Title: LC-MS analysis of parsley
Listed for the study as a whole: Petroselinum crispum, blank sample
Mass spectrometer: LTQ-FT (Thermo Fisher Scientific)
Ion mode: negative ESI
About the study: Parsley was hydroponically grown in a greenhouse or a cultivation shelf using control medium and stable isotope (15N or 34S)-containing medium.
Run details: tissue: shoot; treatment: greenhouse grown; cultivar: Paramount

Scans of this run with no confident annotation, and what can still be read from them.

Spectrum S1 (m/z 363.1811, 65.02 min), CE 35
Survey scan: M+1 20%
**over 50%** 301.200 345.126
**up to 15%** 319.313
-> Ion formula probably C20H27O6-. Some main peaks are unassigned, so the spectrum may be mixed.

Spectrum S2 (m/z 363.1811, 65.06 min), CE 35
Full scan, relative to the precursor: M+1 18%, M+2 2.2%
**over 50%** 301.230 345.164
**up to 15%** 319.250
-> Ion formula probably C20H27O6-. Some main peaks are unassigned, so the spectrum may be mixed.

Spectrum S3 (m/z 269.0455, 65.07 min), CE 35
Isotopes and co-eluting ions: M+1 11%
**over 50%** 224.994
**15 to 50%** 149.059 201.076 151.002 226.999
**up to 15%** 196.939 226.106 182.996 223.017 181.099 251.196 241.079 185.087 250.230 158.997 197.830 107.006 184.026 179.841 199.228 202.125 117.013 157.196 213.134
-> Composition C15H9O5-; not identified further. This scan alone may not settle the call. Some main peaks are unassigned, so the spectrum may be mixed.

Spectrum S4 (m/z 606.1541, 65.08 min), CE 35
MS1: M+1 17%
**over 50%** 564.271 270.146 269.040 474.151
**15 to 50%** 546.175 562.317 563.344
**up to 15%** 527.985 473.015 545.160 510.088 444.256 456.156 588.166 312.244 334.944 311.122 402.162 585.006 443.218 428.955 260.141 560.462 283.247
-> Ion formula probably C28H29O15-. The selected precursor is its M+1 isotope peak.

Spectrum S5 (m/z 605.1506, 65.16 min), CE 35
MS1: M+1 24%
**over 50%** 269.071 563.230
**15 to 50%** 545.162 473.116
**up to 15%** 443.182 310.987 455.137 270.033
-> Ion formula probably C28H29O15-. This scan alone may not settle the call. Some main peaks are unassigned, so the spectrum may be mixed.

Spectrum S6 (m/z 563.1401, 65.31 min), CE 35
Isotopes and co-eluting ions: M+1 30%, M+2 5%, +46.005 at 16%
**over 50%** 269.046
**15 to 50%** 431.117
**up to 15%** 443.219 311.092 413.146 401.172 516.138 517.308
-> Composition C26H27O14-; not identified further. This scan alone may not settle the call.
Fragment ions: 269.046 C15H9O5-

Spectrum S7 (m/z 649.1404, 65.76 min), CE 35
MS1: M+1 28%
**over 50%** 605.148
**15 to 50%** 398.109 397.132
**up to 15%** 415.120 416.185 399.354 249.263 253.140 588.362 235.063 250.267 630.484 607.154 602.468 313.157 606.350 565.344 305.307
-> Candidate ion formulas, none certain: C23H30N4O16P-, score 0.09. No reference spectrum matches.

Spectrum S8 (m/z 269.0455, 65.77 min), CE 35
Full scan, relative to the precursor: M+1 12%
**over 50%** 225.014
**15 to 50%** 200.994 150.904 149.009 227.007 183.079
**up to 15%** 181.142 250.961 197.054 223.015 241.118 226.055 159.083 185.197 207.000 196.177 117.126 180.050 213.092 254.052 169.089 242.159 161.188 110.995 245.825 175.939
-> Ion formula probably C15H9O5-. May be an in-source fragment. Some main peaks are unassigned, so the spectrum may be mixed.

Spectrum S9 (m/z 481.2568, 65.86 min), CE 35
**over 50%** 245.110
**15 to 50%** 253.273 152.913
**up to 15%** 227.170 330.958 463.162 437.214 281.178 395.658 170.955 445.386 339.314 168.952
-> Likely the lipid LPG 16:1 (C22H43O9P, [M-H]-). This scan alone may not settle the call. The spectrum may be mixed.

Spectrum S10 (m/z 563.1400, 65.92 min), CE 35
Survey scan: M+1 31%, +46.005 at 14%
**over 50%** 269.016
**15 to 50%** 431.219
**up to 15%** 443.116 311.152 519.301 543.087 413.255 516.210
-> Composition C26H27O14-; not identified further. This scan alone may not settle the call.
Fragment ions: 269.016 C7H9O11-

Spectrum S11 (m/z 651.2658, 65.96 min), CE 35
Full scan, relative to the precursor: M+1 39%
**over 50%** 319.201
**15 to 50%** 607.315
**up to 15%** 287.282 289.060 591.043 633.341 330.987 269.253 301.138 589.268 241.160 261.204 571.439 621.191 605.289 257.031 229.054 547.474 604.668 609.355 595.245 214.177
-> Ion formula probably C32H43O14-. This scan alone may not settle the call. Some main peaks are unassigned, so the spectrum may be mixed.

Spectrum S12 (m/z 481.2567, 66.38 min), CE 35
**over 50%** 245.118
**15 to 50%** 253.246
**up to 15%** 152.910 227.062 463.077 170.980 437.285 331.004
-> Tentatively the lipid LPG 16:1 (C22H43O9P, [M-H]-). This scan alone may not settle the call. The spectrum may be mixed.
Fragment ions: 245.118 C15H17O3-

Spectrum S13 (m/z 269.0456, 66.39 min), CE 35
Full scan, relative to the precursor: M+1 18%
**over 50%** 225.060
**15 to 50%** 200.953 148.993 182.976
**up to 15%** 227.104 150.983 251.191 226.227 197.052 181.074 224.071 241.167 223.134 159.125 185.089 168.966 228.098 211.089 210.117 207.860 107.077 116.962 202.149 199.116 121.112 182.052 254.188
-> Ion formula probably C15H9O5-. Some main peaks are unassigned, so the spectrum may be mixed.

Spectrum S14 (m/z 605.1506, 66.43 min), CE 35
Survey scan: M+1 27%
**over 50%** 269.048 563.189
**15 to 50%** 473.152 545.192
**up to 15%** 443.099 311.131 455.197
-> Ion formula probably C28H29O15-. This scan alone may not settle the call. Some main peaks are unassigned, so the spectrum may be mixed.

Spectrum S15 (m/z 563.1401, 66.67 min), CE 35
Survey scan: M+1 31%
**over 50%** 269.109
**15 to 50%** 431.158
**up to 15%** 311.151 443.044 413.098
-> Ion formula probably C26H27O14-. This scan alone may not settle the call. Some main peaks are unassigned, so the spectrum may be mixed.

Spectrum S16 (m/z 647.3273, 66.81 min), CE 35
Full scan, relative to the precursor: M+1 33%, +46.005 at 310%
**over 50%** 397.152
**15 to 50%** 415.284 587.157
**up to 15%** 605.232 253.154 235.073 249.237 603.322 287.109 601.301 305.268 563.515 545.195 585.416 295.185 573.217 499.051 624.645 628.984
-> Ion formula probably C31H51O14-. Another ion of the same compound would help confirm this.
Fragment ions: 397.152 C19H25O9- | 415.284 C26H39O4-

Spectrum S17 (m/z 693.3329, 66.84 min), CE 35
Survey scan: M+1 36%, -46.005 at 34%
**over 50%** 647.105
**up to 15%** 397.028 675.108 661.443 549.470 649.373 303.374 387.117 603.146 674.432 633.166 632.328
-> Ion formula probably C32H53O16-. This scan alone may not settle the call. Some main peaks are unassigned, so the spectrum may be mixed.

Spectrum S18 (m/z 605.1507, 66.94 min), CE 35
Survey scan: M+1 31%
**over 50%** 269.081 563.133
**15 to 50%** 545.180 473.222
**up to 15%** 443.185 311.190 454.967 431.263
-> Ion formula probably C28H29O15-. Some main peaks are unassigned, so the spectrum may be mixed.

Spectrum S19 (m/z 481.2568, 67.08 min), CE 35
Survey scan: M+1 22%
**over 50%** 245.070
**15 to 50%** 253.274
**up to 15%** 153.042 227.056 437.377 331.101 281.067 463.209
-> Candidate ion formulas, none certain: C24H37N2O8-, score 0.10. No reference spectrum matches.
